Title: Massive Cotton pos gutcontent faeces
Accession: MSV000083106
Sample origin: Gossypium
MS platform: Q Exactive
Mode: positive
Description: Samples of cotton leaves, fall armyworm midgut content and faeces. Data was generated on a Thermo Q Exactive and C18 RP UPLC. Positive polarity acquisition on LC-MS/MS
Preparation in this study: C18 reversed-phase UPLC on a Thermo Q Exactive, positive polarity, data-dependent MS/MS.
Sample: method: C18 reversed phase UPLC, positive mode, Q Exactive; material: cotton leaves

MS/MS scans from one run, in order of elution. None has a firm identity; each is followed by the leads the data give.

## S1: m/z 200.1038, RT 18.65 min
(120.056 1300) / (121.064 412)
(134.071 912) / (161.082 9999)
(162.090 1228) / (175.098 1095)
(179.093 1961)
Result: Tentative composition C8H14N3O3+. This ion alone may not settle the call. Some main peaks are unassigned, so the spectrum may be mixed.

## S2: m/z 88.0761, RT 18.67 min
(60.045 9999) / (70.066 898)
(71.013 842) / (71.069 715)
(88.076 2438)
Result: Likely formula C4H9NO ([M+H]+, ion C4H10NO+). Estimated probability 0.77.
Chance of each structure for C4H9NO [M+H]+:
N-ethylacetamide, CCNC(C)=O (0.27)
Butyramide, CCCC(N)=O (0.08)
not listed (0.65)
Peak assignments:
88.076 C4H10NO+ (precursor)
70.066 C4H8N+ (loss of H2O)
60.045 C2H6NO+ (loss of C2H4)

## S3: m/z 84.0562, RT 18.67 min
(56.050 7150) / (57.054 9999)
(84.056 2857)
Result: Likely formula C3H5N3 ([M+H]+, ion C3H6N3+).
